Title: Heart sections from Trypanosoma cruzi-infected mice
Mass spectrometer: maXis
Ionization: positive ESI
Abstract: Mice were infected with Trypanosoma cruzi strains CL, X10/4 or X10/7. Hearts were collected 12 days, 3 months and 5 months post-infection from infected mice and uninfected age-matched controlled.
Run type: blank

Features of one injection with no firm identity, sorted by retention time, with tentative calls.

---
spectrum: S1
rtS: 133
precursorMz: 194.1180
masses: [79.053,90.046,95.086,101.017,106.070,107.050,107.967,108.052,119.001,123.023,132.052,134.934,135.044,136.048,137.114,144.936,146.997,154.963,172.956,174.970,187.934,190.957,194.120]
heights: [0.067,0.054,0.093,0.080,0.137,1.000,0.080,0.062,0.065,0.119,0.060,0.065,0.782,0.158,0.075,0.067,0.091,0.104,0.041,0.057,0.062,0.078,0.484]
Composition C11H16NO2+; not identified further. A better scan would help confirm this.
Peak formulas, by exact mass: 79.053 C6H7+ loss of C5H9NO2; 95.086 C7H11+ loss of C4H5NO2; 107.050 C7H7O+ loss of C4H9NO; 135.044 C8H7O2+ loss of C3H9N

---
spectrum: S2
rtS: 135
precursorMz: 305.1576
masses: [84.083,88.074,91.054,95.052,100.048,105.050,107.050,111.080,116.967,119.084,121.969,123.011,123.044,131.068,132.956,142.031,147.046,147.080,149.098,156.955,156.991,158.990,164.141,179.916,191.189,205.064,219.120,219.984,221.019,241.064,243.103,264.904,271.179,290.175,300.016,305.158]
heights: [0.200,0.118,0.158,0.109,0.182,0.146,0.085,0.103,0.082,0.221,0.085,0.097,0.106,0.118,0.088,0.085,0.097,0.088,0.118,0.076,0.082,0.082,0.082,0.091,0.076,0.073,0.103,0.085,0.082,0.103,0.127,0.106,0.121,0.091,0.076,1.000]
Precursor loses C2H8NO4P to 164.141. No confident formula. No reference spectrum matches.

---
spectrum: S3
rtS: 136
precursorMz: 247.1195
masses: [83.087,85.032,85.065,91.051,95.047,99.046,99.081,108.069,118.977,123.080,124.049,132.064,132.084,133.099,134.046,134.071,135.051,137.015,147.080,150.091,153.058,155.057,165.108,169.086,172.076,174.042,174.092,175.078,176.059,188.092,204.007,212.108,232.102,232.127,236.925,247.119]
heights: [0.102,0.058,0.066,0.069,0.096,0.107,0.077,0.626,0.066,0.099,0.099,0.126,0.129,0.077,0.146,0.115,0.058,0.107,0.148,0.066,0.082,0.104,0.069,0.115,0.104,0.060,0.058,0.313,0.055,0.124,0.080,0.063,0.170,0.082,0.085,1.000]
Precursor loses C6H10O5 to 85.065. No confident formula. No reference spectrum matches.

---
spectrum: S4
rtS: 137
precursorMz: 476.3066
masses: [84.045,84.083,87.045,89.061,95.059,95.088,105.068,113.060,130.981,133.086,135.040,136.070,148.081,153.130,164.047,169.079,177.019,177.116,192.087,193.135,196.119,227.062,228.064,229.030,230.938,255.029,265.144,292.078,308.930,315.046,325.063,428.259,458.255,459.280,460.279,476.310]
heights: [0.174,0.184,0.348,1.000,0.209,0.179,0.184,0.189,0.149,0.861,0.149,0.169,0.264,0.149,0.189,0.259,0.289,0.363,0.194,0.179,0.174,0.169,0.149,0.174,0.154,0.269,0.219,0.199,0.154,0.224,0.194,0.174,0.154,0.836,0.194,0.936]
Tentative composition C20H46NO11+.
Peak formulas, by exact mass: 87.045 C4H7O2+; 89.061 C4H9O2+; 113.060 C6H9O2+; 133.086 C6H13O3+; 177.019 C9H5O4+; 192.087 C7H14NO5+; 196.119 C7H18NO5+; 459.280 C20H43O11+ loss of NH3; 460.279 C19H42NO11+ loss of CH4; 476.310 C20H46NO11+ precursor

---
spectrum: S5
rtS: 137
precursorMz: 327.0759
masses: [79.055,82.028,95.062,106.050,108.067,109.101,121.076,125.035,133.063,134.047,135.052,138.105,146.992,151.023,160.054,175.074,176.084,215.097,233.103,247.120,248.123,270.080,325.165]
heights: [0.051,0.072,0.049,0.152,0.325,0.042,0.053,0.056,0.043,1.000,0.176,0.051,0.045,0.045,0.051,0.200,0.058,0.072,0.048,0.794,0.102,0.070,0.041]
Precursor loses SO3 to 247.120. Ranked ion formulas (unconfirmed): C12H15N4O5S+, score 0.37. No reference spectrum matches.

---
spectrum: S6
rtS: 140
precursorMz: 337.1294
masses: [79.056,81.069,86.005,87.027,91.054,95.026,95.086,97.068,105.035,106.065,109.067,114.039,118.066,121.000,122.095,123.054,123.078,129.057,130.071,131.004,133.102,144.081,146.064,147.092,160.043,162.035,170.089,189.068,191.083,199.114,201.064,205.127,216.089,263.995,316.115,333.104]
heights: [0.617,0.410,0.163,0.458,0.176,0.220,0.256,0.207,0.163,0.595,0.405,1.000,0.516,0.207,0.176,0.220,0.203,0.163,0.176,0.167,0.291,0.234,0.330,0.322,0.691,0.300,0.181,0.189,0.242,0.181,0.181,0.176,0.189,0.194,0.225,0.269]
No confident formula. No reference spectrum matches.

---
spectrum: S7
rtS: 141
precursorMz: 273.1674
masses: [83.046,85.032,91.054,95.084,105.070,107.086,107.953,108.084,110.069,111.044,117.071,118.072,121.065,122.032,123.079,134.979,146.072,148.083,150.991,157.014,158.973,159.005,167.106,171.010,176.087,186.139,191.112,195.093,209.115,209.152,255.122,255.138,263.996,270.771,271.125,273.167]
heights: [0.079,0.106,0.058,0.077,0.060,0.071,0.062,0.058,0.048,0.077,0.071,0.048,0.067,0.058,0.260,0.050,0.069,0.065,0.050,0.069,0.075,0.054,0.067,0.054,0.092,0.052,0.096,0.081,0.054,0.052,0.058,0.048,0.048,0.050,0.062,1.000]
Precursor loses CH2O2 + H2O to 209.152. No confident formula. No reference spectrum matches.

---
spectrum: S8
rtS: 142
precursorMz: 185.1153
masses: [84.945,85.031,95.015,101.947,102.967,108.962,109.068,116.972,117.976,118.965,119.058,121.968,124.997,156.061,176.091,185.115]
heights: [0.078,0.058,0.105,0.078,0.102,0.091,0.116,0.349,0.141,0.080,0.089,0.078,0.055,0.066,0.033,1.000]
Tentative composition C8H18NaO3+. This ion alone may not settle the call.

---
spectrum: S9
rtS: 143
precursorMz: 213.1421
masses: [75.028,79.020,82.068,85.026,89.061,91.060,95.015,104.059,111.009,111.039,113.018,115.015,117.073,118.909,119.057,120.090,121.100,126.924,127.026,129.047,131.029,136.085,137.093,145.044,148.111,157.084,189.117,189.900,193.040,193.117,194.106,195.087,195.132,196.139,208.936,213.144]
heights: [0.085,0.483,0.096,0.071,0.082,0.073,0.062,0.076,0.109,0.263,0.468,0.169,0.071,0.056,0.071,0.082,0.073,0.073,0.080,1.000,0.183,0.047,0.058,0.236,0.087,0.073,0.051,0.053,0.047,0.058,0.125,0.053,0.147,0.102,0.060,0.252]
Precursor loses H2O to 195.132. No confident formula. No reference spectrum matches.

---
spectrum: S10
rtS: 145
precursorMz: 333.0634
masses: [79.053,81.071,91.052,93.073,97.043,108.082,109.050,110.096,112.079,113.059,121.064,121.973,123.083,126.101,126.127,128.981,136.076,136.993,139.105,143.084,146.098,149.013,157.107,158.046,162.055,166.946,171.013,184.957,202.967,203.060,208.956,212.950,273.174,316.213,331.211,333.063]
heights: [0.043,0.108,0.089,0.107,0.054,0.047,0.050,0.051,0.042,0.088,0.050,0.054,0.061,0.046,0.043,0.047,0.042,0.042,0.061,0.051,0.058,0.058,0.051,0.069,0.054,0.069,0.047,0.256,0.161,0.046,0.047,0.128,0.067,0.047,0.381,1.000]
Tentative composition C12H14N4NaO4S+. This ion alone may not settle the call.

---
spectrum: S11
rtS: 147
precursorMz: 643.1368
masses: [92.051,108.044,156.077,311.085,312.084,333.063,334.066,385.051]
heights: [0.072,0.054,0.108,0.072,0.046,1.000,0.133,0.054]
Tentative composition C24H28N8NaO8S2+.
Peak formulas, by exact mass: 92.051 C6H6N+; 156.077 C6H10N3O2+

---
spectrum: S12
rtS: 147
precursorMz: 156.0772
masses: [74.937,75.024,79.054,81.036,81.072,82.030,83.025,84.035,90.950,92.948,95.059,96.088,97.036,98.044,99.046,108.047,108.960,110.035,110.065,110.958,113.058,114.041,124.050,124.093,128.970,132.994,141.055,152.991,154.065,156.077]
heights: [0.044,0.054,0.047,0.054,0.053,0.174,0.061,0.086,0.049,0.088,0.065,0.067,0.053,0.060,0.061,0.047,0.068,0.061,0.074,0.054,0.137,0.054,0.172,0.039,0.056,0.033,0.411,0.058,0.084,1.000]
Likely formula C6H9N3O2 ([M+H]+, ion C6H10N3O2+).

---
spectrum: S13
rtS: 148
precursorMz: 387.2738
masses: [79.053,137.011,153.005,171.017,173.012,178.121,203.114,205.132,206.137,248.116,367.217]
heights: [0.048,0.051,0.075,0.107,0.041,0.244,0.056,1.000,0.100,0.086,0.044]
Composition C20H36N4NaO2+; not identified further. A better scan would help confirm this.
Peak formulas, by exact mass: 178.121 C9H17NNaO+; 203.114 C10H16N2NaO+ loss of C10H20N2O; 205.132 C10H18N2NaO+ loss of C10H18N2O

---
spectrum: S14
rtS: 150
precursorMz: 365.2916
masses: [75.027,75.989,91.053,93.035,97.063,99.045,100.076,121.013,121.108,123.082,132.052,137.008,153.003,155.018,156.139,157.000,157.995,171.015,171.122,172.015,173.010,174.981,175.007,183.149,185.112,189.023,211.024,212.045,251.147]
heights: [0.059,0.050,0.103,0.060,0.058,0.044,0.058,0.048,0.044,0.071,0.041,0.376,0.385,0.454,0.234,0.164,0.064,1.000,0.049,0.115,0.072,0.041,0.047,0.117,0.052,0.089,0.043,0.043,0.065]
Composition C20H37N4O2+; not identified further. A better scan would help confirm this. Some main peaks are unassigned, so the spectrum may be mixed.

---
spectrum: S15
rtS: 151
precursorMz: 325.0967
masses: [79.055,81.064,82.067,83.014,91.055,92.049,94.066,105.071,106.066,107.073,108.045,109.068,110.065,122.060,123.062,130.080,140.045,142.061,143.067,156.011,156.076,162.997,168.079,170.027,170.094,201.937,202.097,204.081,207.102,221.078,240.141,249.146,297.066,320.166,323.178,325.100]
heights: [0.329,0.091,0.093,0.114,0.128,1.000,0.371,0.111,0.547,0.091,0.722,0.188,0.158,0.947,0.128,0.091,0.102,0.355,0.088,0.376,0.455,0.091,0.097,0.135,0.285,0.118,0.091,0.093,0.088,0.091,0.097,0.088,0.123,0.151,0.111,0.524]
Likely formula C13H16N4O4S ([M+H]+, ion C13H17N4O4S+). Class: Benzene and substituted derivatives.
Peak formulas, by exact mass: 79.055 C6H7+; 82.067 C5H8N+; 83.014 C4H3O2+; 91.055 C7H7+; 92.049 C6H6N+; 94.066 C6H8N+; 105.071 C8H9+; 106.066 C7H8N+; 108.045 C6H6NO+; 122.060 C7H8NO+; 140.045 C5H6N3O2+ loss of C8H11NO2S; 142.061 C5H8N3O2+ loss of C8H9NO2S; 156.011 C6H6NO2S+ loss of C7H11N3O2; 156.076 C6H10N3O2+ loss of C7H7NO2S; 170.027 C7H8NO2S+ loss of C6H9N3O2; 170.094 C7H12N3O2+ loss of C6H5NO2S; 202.097 C11H12N3O+ loss of C2H5NO3S; 204.081 C7H14N3O2S+ loss of C6H3NO2; 297.066 C11H13N4O4S+ loss of C2H4; 325.100 C13H17N4O4S+ precursor
Candidates for C13H16N4O4S [M+H]+, with the chance of each: CCOc1ncnc(NS(=O)(=O)c2ccc(N)cc2)c1OC 14%; not listed 86%

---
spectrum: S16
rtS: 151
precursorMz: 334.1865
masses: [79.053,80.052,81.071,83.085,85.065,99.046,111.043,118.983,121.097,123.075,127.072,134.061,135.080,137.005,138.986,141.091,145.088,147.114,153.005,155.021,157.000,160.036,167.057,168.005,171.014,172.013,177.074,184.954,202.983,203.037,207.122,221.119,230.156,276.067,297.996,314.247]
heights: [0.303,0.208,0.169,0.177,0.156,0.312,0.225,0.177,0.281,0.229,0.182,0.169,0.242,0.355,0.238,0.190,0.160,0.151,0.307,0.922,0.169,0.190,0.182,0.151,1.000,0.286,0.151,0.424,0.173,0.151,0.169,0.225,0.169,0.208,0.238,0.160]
No confident formula. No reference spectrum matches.
